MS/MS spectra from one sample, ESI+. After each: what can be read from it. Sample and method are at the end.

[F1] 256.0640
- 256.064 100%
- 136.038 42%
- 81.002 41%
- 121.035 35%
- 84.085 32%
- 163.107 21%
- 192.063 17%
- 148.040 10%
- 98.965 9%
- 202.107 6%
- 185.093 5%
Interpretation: Formula candidates: C11H14NO4S+ (59% of fragment height). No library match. tR 984 s.

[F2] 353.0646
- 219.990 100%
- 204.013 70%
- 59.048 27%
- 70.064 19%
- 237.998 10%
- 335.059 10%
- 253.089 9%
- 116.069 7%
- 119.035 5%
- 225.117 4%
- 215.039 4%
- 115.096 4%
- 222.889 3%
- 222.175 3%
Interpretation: Fragments with one fitting formula: 116.069 C5H10NO2+, 70.064 C4H8N+, 59.048 C3H7O+. Often a marker: 70.064 (proline immonium); isomers are possible. Formula candidates: C11H17N2O9S+ (80% of fragment height). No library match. tR 902 s.

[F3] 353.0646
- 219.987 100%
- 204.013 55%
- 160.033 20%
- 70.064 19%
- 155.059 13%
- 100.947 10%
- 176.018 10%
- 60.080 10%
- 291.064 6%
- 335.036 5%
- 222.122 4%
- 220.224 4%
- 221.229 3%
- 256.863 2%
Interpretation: Fragments with one fitting formula: 70.064 C4H8N+, 60.080 C3H10N+. Often a marker: 70.064 (proline immonium); isomers are possible. Formula candidates: C11H17N2O9S+ (69% of fragment height). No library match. tR 926 s.

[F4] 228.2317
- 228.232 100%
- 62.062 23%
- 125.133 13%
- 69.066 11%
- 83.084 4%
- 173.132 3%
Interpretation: Likely formula C14H29NO ([M+H]+, ion C14H30NO+). tR 836 s.

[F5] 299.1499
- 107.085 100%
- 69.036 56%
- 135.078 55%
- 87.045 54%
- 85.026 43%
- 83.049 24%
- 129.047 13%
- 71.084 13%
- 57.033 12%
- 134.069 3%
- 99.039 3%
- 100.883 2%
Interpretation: Peaks explained: 135.078 C9H11O+, 107.085 C8H11+, 87.045 C4H7O2+. Ion formula probably C15H23O6+. tR 781 s.

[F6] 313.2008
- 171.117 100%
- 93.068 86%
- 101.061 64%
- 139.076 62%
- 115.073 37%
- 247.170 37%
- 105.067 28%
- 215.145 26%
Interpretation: Fragments: 171.117 C13H15+, 93.068 C7H9+. Ion formula probably C17H29O5+. tR 990 s.
Candidates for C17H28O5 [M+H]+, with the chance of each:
CCOCOC(=O)C1CC2CC(OC(=O)C(C)(C)CC)C1C2 (46%)
other (54%)

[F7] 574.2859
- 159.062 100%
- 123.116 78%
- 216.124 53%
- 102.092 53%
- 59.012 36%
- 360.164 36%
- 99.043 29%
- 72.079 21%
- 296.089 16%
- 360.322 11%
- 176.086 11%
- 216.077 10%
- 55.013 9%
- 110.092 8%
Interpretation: Ion formula probably C27H44NO12+. This scan alone may not settle the call. tR 1031 s.

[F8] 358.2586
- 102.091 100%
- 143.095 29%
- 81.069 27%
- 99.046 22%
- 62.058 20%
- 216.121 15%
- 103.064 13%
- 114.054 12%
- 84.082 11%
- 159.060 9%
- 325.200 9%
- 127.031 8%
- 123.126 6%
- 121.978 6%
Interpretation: Fragments with one fitting formula: 99.046 C5H7O2+, 84.082 C5H10N+. No confident formula. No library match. tR 983 s.

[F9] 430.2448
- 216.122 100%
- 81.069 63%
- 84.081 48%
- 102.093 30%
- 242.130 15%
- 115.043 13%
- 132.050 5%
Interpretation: [M+H]+ of C21H35NO8, probably COC(=O)CCC(=O)OCCN1C(C)(C)CC(OC(=O)CCC(=O)OC)CC1(C)C. This scan alone may not settle the call. tR 818 s.
Candidates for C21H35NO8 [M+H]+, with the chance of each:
COC(=O)CCC(=O)OCCN1C(C)(C)CC(OC(=O)CCC(=O)OC)CC1(C)C (72%)
other (28%)

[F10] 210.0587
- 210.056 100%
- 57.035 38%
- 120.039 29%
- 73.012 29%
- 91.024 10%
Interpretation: Ion formula C10H12NO2S+; adduct and structure open. Class: Phenols. This scan alone may not settle the call. tR 848 s.

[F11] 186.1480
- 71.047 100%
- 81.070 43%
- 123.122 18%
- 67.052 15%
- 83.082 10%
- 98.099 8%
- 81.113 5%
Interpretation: Fragments: 81.070 C6H9+, 67.052 C5H7+. Ion formula probably C10H20NO2+. Much of the strong signal is not assigned to this ion. tR 1041 s.

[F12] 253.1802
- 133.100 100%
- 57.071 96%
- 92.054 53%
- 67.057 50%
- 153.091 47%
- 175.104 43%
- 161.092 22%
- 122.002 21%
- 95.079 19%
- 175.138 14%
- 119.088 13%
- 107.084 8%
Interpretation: Assigned ions: 153.091 C9H13O2+, 133.100 C10H13+, 107.084 C8H11+, 57.071 C4H9+. Ion formula probably C15H25O3+. tR 1017 s.
Candidates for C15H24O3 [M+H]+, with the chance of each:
CCC(C)C(=O)OCC1=CCC2CC1C2(C)CO (in silico) (6%)
CC(C)(C)C(=O)OC1CC2C3CC(O)C(C3)C2C1 (6%)
(5-hydroxy-2-adamantyl) 2-methylbutanoate, CCC(C)C(=O)OC1C2CC3CC1CC(O)(C3)C2 (5%)
other (83%)

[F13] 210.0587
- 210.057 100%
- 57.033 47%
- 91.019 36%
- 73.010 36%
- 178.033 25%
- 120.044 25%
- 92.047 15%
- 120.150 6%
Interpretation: Mass differences fit CH4O to 178.033. Fragment formulas: 178.033 C9H8NOS+, 73.010 C3H5S+, 57.033 C3H5O+. Tentatively Aerugine, OCC1CSC(c2ccccc2O)=N1 or a related isomer (C10H11NO2S, [M+H]+). Class: Phenols. tR 824 s.
Candidates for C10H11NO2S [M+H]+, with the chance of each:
Aerugine, OCC1CSC(c2ccccc2O)=N1 (44%)
other (56%)

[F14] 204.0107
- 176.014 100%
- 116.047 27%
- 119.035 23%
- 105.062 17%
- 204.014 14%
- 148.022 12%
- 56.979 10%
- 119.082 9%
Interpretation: Mass differences fit CO to 176.014. Formula candidates: C10H6NO2S+ (64% of fragment height). Assuming C10H6NO2S+: peaks explained: 176.014 C9H6NOS+, 148.022 C8H6NS+, 56.979 C2HS+. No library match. tR 1045 s.

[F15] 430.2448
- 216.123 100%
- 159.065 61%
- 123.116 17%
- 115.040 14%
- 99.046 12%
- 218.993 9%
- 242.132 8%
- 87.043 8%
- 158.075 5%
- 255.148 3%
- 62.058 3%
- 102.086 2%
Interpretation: Tentatively COC(=O)CCC(=O)OCCN1C(C)(C)CC(OC(=O)CCC(=O)OC)CC1(C)C (C21H35NO8, [M+H]+). This scan alone may not settle the call. tR 791 s.
Candidates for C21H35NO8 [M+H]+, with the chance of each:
COC(=O)CCC(=O)OCCN1C(C)(C)CC(OC(=O)CCC(=O)OC)CC1(C)C (61%)
other (39%)

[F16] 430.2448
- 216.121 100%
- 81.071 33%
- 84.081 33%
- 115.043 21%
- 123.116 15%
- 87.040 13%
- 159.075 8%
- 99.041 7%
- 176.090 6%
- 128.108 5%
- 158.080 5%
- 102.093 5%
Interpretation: Tentatively COC(=O)CCC(=O)OCCN1C(C)(C)CC(OC(=O)CCC(=O)OC)CC1(C)C (C21H35NO8, [M+H]+). This scan alone may not settle the call. tR 790 s.
Candidates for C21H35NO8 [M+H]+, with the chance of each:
COC(=O)CCC(=O)OCCN1C(C)(C)CC(OC(=O)CCC(=O)OC)CC1(C)C (65%)
other (35%)

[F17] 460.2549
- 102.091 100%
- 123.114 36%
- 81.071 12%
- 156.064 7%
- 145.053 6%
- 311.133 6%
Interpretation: Fragments with one fitting formula: 81.071 C6H9+. Formula candidates: C20H39NNaO9+ (100% of fragment height). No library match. tR 770 s.

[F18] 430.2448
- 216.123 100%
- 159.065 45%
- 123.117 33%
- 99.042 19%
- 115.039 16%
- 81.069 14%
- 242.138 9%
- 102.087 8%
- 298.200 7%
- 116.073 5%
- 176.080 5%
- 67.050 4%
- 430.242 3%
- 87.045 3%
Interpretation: Fragment formulas: 216.123 C10H18NO4+, 159.065 C7H11O4+, 123.117 C9H15+. [M+H]+ of C21H35NO8, probably COC(=O)CCC(=O)OCCN1C(C)(C)CC(OC(=O)CCC(=O)OC)CC1(C)C. Class: Carboxylic acids and derivatives. tR 777 s.
Candidates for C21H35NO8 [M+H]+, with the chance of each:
COC(=O)CCC(=O)OCCN1C(C)(C)CC(OC(=O)CCC(=O)OC)CC1(C)C (77%)
other (23%)

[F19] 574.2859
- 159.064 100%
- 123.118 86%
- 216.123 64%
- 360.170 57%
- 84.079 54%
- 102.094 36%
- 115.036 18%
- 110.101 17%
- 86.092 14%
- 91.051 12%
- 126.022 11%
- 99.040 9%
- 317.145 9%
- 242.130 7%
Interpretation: Assigned ions: 216.123 C10H18NO4+, 159.064 C7H11O4+, 123.118 C9H15+, 84.079 C5H10N+. Ion formula probably C27H44NO12+. tR 1032 s.

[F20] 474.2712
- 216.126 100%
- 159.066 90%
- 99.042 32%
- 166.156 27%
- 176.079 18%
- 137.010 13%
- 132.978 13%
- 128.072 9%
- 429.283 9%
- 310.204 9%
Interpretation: Likely formula C24H35N5O5 ([M+H]+, ion C24H36N5O5+). This scan alone may not settle the call. tR 870 s.
Candidates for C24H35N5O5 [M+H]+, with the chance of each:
CC(C)CC(NC(=O)C(Cc1c[nH]c2ccccc12)NC(=O)CN)C(=O)NC(C(=O)O)C(C)C (in silico) (8%)
CCC(C)C(NC(=O)C(Cc1c[nH]c2ccccc12)NC(=O)CN)C(=O)NC(C(=O)O)C(C)C (in silico) (3%)
other (89%)

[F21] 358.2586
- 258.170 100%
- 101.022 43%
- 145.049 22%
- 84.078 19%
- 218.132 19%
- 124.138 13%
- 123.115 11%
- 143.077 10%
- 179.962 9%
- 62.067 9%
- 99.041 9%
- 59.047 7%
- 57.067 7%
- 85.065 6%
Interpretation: Fragment formulas: 258.170 C13H24NO4+, 101.022 C4H5O3+. Likely formula C19H35NO5 ([M+H]+, ion C19H36NO5+). tR 913 s.
Candidates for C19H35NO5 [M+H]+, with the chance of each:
CCC(CC)(C(=O)OC)C(=O)OCCN1C(C)(C)CC(O)CC1(C)C (46%)
other (54%)

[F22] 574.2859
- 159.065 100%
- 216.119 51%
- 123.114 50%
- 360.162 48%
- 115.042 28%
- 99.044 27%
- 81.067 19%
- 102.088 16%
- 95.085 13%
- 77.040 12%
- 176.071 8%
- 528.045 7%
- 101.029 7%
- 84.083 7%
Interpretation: Main product ions: 159.065 C7H11O4+, 99.044 C5H7O2+. Ion formula probably C27H44NO12+. tR 1044 s.

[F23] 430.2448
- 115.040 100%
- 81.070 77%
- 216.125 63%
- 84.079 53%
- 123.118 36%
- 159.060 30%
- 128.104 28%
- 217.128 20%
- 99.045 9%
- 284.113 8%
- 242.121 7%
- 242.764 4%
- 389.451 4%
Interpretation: Assigned ions: 115.040 C5H7O3+, 81.070 C6H9+. [M+H]+ of C21H35NO8, probably COC(=O)CCC(=O)OCCN1C(C)(C)CC(OC(=O)CCC(=O)OC)CC1(C)C. tR 802 s.
Candidates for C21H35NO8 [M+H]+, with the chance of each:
COC(=O)CCC(=O)OCCN1C(C)(C)CC(OC(=O)CCC(=O)OC)CC1(C)C (71%)
other (29%)

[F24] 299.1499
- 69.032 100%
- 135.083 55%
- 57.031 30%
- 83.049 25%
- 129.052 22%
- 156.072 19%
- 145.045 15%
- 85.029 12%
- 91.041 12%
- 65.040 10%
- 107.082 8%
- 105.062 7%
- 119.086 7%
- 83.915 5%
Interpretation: Ion formula C15H23O6+; adduct and structure open. This scan alone may not settle the call. Much of the strong signal is not assigned to this ion. tR 792 s.

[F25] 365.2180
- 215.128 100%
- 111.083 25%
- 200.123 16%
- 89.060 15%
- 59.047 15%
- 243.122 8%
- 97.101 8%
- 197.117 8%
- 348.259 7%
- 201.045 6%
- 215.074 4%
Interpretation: Fragments with one fitting formula: 97.101 C7H13+, 89.060 C4H9O2+, 59.047 C3H7O+. No confident formula. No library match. tR 1013 s.

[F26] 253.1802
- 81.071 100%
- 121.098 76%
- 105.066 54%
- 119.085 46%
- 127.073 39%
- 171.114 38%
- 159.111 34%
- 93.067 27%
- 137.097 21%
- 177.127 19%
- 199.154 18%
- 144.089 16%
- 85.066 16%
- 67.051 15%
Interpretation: Fragment formulas: 119.085 C9H11+, 81.071 C6H9+. Tentatively 7-methylidene-10-oxo-4-propan-2-ylundec-5-enoic acid, C=C(C=CC(CCC(=O)O)C(C)C)CCC(C)=O (C15H24O3, [M+H]+). Much of the strong signal is not assigned to this ion. tR 1029 s.

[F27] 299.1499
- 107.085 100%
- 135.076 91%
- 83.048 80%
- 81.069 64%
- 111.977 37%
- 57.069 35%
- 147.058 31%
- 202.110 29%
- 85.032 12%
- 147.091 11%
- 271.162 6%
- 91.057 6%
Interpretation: Likely formula C15H22O6 ([M+H]+, ion C15H23O6+). This scan alone may not settle the call. tR 805 s.
Candidates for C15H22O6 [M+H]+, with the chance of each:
Cc1ccc(C2OC(CO)C(O)C(C(O)CO)O2)cc1C (15%)
Cc1ccc(C2OCC(O)C(C(O)C(O)CO)O2)cc1C (3%)
other (82%)

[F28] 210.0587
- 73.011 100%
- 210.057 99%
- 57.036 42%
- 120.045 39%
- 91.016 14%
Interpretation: Likely formula C10H11NO2S ([M+H]+, ion C10H12NO2S+). Class: Phenols. This scan alone may not settle the call. tR 835 s.
Candidates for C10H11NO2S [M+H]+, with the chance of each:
Aerugine, OCC1CSC(c2ccccc2O)=N1 (41%)
other (59%)

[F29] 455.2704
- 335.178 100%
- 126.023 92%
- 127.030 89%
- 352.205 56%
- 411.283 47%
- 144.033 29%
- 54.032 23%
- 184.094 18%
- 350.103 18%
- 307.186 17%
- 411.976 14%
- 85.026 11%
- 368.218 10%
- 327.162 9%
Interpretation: Mass differences fit CO2 to 411.283. Fragments with one fitting formula: 54.032 C3H4N+. No confident formula. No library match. tR 878 s.

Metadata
Sample origin: Streptomyces sp.
Mass spectrometer: 6530A Q-TOF LC/MS
Sample metadata: latitude and longitude as deposited: 18.06 N, 89.48 W
Study: Mexican Actinobacterial Isolates
Keywords: Streptomyces, Nocardia, Natural products
